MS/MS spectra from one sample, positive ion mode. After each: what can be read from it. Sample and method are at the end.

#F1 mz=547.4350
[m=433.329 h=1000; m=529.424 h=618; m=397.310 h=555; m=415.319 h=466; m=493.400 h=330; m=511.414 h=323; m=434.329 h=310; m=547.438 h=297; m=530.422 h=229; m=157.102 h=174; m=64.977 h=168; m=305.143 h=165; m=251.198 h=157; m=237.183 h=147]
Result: Precursor loses H2O to 529.424, 2 H2O to 511.414.

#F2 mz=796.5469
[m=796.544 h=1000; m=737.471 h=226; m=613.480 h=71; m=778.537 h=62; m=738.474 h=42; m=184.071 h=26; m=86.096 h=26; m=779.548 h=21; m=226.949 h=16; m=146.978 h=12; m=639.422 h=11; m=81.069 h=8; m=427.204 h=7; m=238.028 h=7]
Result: Tentative composition C44H79NO9P+.
Peak assignments: 86.096 C5H12N+; 737.471 C41H70O9P+ loss of C3H9N; 778.537 C44H77NO8P+ loss of H2O; 796.544 C44H79NO9P+ (precursor)

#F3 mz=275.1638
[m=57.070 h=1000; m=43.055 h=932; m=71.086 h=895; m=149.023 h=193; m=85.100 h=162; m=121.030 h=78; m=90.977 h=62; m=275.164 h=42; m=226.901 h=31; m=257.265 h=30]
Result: Tentative composition C17H23O3+. Likely class: Benzene and substituted derivatives.
Candidates for C17H24O4 [M+H-H2O]+, with the chance of each: 2-(3,5,5-trimethylhexoxycarbonyl)benzoic acid, CC(CCOC(=O)c1ccccc1C(=O)O)CC(C)(C)C: 0.33; monoisononyl phthalate, CC(C)CCCCCCOC(=O)c1ccccc1C(=O)O: 0.20; 2-nonoxycarbonylbenzoic acid, CCCCCCCCCOC(=O)c1ccccc1C(=O)O: 0.06; something else: 0.41
Peak assignments: 43.055 C3H7+; 57.070 C4H9+; 71.086 C5H11+; 85.100 C6H13+ loss of C11H10O3; 149.023 C8H5O3+ loss of C9H18; 275.164 C17H23O3+ (precursor)

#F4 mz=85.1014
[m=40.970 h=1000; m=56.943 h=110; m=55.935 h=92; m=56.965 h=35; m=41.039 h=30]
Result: Ion formula C6H13+; adduct and structure open. Some main peaks are unassigned, so the spectrum may be mixed.

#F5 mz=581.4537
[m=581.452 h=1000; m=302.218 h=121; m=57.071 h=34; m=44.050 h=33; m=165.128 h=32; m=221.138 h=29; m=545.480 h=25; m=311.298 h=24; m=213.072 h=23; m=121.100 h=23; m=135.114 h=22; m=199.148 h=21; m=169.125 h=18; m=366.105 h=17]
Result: Fragments with one fitting formula: 165.128 C11H17O+, 44.050 C2H6N+.

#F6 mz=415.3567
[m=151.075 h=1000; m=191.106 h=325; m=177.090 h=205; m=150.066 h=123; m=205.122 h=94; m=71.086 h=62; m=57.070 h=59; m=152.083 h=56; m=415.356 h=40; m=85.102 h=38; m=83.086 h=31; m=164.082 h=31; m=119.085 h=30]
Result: Formula candidates: C28H47O2+ (score 0.81, explains 94%). Under C28H47O2+: main product ions: 205.122 C13H17O2+, 191.106 C12H15O2+, 177.090 C11H13O2+, 151.075 C9H11O2+, 71.086 C5H11+, 57.070 C4H9+.

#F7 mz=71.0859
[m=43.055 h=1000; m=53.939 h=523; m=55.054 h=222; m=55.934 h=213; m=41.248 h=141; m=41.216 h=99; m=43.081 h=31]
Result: Tentative composition C5H11+.
Peak assignments: 43.055 C3H7+ loss of C2H4; 55.054 C4H7+ loss of CH4

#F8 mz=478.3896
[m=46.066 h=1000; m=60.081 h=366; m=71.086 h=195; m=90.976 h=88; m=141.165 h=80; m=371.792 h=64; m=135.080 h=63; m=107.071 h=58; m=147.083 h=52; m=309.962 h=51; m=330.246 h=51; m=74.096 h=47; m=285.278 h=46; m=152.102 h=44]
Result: Tentative composition C29H52NO4+.
Peak assignments: 46.066 C2H8N+; 60.081 C3H10N+; 71.086 C5H11+; 74.096 C4H12N+; 135.080 C9H11O+; 285.278 C18H37O2+ loss of C11H15NO2

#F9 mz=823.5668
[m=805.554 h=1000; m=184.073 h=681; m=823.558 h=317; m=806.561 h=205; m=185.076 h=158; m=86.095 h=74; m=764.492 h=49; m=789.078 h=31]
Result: Precursor loses H2O to 805.554. Fragments with one fitting formula: 86.095 C5H12N+.

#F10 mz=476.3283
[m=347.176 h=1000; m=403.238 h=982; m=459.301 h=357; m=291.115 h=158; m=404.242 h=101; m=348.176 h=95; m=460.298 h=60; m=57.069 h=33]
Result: [M+NH4]+ of C28H43O3P; best candidate, uncertain: bis(2,4-ditert-butylphenyl) hydrogen phosphite, CC(C)(C)c1ccc(OP(O)Oc2ccc(C(C)(C)C)cc2C(C)(C)C)c(C(C)(C)C)c1. Likely class: Benzene and substituted derivatives.
Candidates for C28H43O3P [M+NH4]+, with the chance of each: bis(2,4-ditert-butylphenyl) hydrogen phosphite, CC(C)(C)c1ccc(OP(O)Oc2ccc(C(C)(C)C)cc2C(C)(C)C)c(C(C)(C)C)c1: 0.56; something else: 0.44
Peak assignments: 291.115 C16H20O3P+ loss of C12H27N; 347.176 C20H28O3P+ loss of C8H19N; 403.238 C24H36O3P+ loss of C4H11N; 459.301 C28H44O3P+ loss of NH3; 460.298 C27H43NO3P+ loss of CH4

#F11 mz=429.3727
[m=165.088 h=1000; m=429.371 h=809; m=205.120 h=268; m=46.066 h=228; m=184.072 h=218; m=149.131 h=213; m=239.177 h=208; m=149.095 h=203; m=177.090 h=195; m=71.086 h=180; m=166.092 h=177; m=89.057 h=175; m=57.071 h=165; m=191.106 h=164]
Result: Ion formula C29H49O2+; adduct and structure open. Some main peaks are unassigned, so the spectrum may be mixed.

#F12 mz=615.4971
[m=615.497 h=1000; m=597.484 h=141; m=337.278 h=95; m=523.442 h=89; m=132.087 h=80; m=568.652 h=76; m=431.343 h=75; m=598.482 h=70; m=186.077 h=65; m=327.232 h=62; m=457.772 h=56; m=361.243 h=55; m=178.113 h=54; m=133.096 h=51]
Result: Precursor loses H2O to 597.484. Fragments with one fitting formula: 133.096 C5H13N2O2+.

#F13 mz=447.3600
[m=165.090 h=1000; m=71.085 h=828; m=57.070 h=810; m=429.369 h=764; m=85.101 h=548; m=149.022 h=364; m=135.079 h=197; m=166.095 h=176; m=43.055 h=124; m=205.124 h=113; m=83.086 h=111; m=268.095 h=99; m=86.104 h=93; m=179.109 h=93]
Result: Fragments with one fitting formula: 85.101 C6H13+, 83.086 C6H11+, 71.085 C5H11+, 57.070 C4H9+, 43.055 C3H7+. Formula candidates: C25H52O4P+ (score 0.20, explains 59%); C27H47N2O3+ (score 0.12, explains 59%).

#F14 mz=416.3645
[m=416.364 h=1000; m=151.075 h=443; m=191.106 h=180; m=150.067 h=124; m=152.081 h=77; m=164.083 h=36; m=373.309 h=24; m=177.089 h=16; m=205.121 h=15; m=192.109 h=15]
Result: Formula candidates: C24H51NO2P+ (score 0.09, explains 78%).

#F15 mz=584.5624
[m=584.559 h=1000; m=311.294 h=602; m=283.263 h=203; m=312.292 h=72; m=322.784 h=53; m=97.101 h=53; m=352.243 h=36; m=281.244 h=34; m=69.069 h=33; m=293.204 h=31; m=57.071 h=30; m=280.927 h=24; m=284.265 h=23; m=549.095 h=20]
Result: Formula candidates: C36H74NO4+ (score 0.65, explains 39%). Under C36H74NO4+: main product ions: 311.294 C20H39O2+, 283.263 C18H35O2+, 97.101 C7H13+, 69.069 C5H9+.

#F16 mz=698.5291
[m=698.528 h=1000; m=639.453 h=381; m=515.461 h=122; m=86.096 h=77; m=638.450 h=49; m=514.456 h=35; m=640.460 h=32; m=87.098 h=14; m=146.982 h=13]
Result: Precursor loses C3H9N to 639.453. Fragments with one fitting formula: 86.096 C5H12N+.

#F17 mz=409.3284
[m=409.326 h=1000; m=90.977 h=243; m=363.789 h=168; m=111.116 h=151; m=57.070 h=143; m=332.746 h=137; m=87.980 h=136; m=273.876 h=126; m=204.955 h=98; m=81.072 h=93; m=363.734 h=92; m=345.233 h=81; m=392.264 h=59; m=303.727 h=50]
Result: Fragments with one fitting formula: 111.116 C8H15+, 57.070 C4H9+.

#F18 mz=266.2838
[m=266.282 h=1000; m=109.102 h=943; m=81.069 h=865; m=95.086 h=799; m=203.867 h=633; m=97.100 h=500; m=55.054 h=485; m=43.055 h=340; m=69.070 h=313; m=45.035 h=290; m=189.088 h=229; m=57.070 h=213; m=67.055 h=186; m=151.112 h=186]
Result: Ion C18H36N+, likely [M+H]+ of C18H35N; structure open.

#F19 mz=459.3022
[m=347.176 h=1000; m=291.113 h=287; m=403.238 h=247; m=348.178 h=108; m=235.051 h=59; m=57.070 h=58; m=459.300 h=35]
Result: Ion C28H44O3P+, likely [M+H]+ of C28H43O3P; structure open. Likely class: Benzene and substituted derivatives.
Candidates for C28H43O3P [M+H]+, with the chance of each: bis(2,4-ditert-butylphenyl) hydrogen phosphite, CC(C)(C)c1ccc(OP(O)Oc2ccc(C(C)(C)C)cc2C(C)(C)C)c(C(C)(C)C)c1: 0.49; bis(3,5-ditert-butylphenyl) hydrogen phosphite, CC(C)(C)c1cc(OP(O)Oc2cc(C(C)(C)C)cc(C(C)(C)C)c2)cc(C(C)(C)C)c1: 0.03; bis(3,4-ditert-butylphenyl) hydrogen phosphite, CC(C)(C)c1ccc(OP(O)Oc2ccc(C(C)(C)C)c(C(C)(C)C)c2)cc1C(C)(C)C: 0.03; something else: 0.45
Peak assignments: 57.070 C4H9+; 235.051 C12H12O3P+; 291.113 C16H20O3P+ loss of C12H24; 347.176 C20H28O3P+ loss of C8H16; 403.238 C24H36O3P+ loss of C4H8; 459.300 C28H44O3P+ (precursor)

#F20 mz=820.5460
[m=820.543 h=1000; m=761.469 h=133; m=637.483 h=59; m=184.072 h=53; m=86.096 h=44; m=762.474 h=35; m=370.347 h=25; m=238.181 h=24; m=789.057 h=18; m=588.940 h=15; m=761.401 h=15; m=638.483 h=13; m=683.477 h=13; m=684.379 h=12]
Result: Ion C44H80NNaO9P+, likely [M+Na]+ of C44H80NO9P; structure open. Likely class: Glycerophospholipids.
Peak assignments: 86.096 C5H12N+; 370.347 C26H44N+; 761.469 C41H71NaO9P+ loss of C3H9N; 820.543 C44H80NNaO9P+ (precursor)

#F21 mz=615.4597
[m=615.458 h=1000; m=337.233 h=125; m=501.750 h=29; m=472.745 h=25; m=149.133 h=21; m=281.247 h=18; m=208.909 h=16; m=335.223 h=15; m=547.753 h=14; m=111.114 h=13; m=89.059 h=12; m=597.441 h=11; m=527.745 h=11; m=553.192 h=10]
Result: Fragments with one fitting formula: 149.133 C11H17+, 89.059 C4H9O2+.

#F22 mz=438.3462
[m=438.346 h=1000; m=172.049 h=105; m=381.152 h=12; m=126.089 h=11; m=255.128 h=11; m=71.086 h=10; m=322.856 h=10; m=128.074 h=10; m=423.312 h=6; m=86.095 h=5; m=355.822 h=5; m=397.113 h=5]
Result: Fragments with one fitting formula: 86.095 C5H12N+, 71.086 C5H11+.

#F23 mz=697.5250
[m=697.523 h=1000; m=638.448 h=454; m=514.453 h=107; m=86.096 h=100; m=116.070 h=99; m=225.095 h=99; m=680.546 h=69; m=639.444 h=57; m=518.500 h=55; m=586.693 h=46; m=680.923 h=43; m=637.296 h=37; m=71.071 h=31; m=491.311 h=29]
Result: Ion C37H75N2NaO6P+, likely [M+Na]+ of C37H75N2O6P; structure open. Likely class: Sphingolipids.
Peak assignments: 86.096 C5H12N+; 116.070 C5H10NO2+; 638.448 C34H66NNaO6P+ loss of C3H9N; 639.444 C33H65N2NaO6P+ loss of C4H10

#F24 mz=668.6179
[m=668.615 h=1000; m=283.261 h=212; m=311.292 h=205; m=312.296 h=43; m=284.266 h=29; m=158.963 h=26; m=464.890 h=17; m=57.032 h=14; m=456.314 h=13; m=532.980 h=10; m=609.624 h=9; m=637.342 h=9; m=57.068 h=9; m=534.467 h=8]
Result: Formula candidates: C41H82NO5+ (score 0.24, explains 32%).

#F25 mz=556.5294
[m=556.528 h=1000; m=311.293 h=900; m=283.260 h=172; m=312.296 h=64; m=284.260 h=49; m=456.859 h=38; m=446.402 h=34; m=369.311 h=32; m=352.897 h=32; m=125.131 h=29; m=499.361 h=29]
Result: Formula candidates: C34H70NO4+ (score 0.24, explains 29%).

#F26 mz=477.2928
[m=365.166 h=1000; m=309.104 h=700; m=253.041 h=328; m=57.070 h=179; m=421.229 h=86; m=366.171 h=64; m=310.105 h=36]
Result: Tentative composition C28H43FO3P+.
Candidates for C28H42FO3P [M+H]+, with the chance of each: CC(C)(C)c1ccc(OP(=O)(F)Oc2ccc(C(C)(C)C)cc2C(C)(C)C)c(C(C)(C)C)c1: 0.49; something else: 0.51
Peak assignments: 57.070 C4H9+; 309.104 C16H19FO3P+ loss of C12H24; 365.166 C20H27FO3P+ loss of C8H16; 421.229 C24H35FO3P+ loss of C4H8

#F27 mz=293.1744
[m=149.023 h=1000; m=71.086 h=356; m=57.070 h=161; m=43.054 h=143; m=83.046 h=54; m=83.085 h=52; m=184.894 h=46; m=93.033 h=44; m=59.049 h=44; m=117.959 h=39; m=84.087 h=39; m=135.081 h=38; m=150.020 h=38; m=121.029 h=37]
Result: [M+H]+ of C17H24O4; a weak lead is 2-nonoxycarbonylbenzoic acid, CCCCCCCCCOC(=O)c1ccccc1C(=O)O or something close to it. Likely class: Benzene and substituted derivatives.
Candidates for C17H24O4 [M+H]+, with the chance of each: monoisononyl phthalate, CC(C)CCCCCCOC(=O)c1ccccc1C(=O)O: 0.18; 2-nonoxycarbonylbenzoic acid, CCCCCCCCCOC(=O)c1ccccc1C(=O)O: 0.17; something else: 0.65
Peak assignments: 43.054 C3H7+; 57.070 C4H9+; 59.049 C3H7O+; 71.086 C5H11+; 83.085 C6H11+; 93.033 C6H5O+; 149.023 C8H5O3+ loss of C9H20O

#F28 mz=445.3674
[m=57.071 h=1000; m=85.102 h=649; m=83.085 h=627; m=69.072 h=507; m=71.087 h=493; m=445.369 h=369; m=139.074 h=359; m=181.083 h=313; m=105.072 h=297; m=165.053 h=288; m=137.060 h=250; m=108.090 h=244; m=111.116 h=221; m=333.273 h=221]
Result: Fragments with one fitting formula: 137.060 C8H9O2+, 111.116 C8H15+, 85.102 C6H13+, 83.085 C6H11+.

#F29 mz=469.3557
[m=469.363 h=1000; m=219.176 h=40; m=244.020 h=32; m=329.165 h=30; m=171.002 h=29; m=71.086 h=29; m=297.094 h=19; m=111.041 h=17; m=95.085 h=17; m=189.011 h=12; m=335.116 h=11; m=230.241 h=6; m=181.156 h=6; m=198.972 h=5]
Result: Fragments with one fitting formula: 95.085 C7H11+, 71.086 C5H11+.

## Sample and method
Species: Homo sapiens
Acquired on: 6545 Q-TOF LC/MS
Study: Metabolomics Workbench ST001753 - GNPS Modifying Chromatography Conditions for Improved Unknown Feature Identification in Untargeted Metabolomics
